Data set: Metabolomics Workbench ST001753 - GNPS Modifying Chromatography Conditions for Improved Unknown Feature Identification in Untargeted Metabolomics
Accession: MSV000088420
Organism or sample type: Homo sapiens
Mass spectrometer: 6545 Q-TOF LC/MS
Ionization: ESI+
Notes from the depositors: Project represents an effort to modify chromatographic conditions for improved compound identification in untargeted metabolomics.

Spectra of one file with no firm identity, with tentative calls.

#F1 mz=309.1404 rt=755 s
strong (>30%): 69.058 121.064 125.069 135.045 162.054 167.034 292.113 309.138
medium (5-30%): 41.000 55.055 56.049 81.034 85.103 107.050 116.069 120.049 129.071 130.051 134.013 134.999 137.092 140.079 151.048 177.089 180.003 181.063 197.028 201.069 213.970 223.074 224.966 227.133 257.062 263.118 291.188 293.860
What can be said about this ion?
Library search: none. No confident formula. Mass differences fit NH3 to 292.113. By mass alone: 107.050 C7H7O+, 81.034 C5H5O+, 56.049 C3H6N+.

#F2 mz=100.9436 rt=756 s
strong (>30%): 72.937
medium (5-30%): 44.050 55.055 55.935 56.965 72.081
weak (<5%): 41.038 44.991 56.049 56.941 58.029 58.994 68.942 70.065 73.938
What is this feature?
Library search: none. No confident formula.

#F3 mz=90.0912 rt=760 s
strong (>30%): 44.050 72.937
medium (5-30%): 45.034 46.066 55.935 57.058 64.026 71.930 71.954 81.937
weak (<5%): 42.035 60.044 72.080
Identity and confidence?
Composition C4H12NO+; not identified further. Some main peaks are unassigned, so the spectrum may be mixed.

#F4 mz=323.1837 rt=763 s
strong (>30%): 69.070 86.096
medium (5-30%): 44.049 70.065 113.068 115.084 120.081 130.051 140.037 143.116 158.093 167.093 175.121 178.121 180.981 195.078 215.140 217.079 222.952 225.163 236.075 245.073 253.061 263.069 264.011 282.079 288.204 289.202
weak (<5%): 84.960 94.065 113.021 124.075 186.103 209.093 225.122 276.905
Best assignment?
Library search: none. No confident formula. By mass alone: 120.081 C8H10N+, 86.096 C5H12N+, 70.065 C4H8N+, 69.070 C5H9+, 44.049 C2H6N+. Often a marker: 86.096 (leucine or isoleucine immonium); isomers are possible.

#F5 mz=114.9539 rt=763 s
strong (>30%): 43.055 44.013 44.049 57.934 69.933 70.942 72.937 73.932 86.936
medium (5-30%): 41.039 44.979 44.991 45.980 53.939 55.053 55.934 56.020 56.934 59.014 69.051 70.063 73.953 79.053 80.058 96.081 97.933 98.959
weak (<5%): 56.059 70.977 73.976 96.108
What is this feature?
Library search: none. No confident formula. Mass differences fit CH3NO to 69.933.

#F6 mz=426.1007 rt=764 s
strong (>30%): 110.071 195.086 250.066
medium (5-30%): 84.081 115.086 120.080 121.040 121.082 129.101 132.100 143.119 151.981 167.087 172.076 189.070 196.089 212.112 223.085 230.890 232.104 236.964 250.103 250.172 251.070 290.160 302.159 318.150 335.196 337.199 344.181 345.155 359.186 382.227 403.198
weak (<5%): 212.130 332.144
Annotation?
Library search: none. No confident formula. By mass alone: 120.080 C8H10N+, 115.086 C5H11N2O+, 84.081 C5H10N+. Often a marker: 84.081 (lysine or pipecolate immonium); isomers are possible.

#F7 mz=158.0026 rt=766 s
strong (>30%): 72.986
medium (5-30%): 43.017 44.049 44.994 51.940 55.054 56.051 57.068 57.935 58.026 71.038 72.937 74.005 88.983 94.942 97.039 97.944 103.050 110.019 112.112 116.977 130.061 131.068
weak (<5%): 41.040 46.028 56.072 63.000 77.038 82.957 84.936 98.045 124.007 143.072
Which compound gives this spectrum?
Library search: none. No confident formula.

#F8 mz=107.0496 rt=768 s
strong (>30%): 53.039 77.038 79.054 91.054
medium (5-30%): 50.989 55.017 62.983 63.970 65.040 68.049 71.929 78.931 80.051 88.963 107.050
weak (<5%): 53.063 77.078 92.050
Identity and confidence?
Ion formula probably C7H7O+. (p = 0.90).
Assigned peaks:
- 53.039 = C4H5+
- 55.017 = C3H3O+
- 77.038 = C6H5+
- 79.054 = C6H7+
- 107.050 = precursor

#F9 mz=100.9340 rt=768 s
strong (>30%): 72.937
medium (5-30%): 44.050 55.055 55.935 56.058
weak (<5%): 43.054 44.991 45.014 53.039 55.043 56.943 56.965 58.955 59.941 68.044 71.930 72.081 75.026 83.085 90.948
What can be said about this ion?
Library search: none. No confident formula.

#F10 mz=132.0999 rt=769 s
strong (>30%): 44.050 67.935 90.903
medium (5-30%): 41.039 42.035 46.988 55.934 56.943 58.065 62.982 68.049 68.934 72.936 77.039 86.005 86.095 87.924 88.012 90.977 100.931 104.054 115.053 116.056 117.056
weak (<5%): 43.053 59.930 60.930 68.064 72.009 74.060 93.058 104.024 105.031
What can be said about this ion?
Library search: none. No confident formula. Mass differences fit CH2O2 to 86.095. By mass alone: 58.065 C3H8N+.

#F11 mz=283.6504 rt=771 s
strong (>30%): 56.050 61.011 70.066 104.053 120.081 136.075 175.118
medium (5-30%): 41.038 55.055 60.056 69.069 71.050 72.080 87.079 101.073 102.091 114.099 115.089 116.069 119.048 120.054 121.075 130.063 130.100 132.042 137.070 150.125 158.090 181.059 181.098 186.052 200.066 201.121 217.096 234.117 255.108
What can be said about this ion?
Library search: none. No confident formula. By mass alone: 72.080 C4H10N+, 56.050 C3H6N+, 41.038 C3H5+.

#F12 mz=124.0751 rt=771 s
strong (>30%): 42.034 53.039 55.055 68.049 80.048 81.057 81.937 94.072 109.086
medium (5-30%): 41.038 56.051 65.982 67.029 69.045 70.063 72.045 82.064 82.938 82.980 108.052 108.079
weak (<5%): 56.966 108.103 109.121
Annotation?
Ion formula probably C7H10NO+. (p = 0.87).
Assigned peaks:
- 41.038 = C3H5+
- 42.034 = C2H4N+
- 53.039 = C4H5+
- 55.055 = C4H7+
- 68.049 = C4H6N+
- 72.045 = C3H6NO+

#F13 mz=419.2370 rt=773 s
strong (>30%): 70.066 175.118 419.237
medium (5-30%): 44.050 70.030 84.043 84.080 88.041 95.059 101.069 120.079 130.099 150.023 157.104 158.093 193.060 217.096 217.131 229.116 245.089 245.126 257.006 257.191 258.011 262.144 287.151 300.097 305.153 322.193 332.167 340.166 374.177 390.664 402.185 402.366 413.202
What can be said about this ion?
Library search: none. No confident formula. By mass alone: 84.080 C5H10N+, 84.043 C4H6NO+. Often a marker: 84.080 (lysine or pipecolate immonium), 84.043 (glutamate or glutamine fragment); isomers are possible.

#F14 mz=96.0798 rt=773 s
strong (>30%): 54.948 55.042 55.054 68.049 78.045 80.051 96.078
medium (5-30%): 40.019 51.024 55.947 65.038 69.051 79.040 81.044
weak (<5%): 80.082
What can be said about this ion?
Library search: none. No confident formula. Mass differences fit C2H4 to 68.049, CH5N to 65.038. By mass alone: 68.049 C4H6N+, 65.038 C5H5+, 55.054 C4H7+.

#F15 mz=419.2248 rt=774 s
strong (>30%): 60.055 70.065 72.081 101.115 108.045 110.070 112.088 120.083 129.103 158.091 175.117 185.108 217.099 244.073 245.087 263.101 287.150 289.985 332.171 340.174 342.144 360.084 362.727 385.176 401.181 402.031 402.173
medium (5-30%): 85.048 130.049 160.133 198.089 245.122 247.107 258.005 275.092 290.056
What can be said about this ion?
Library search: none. No confident formula. By mass alone: 160.133 C8H18NO2+, 129.103 C6H13N2O+, 72.081 C4H10N+, 70.065 C4H8N+. Often a marker: 70.065 (proline immonium); isomers are possible.

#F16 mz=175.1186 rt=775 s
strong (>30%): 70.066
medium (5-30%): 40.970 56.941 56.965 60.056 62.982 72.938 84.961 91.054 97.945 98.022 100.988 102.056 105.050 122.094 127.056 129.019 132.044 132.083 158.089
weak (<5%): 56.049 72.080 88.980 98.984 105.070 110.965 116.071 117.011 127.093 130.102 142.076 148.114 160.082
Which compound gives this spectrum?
Tentatively Arginine, NC(N)=NCCCC(N)C(=O)O (C6H14N4O2, [M+H]+). Likely class: Carboxylic acids and derivatives. (p = 0.56).
Assigned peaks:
- 70.066 = C4H8N+
- 102.056 = C4H8NO2+
Candidates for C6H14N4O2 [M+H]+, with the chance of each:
- 0.56 Arginine, NC(N)=NCCCC(N)C(=O)O
- 0.44 none of these
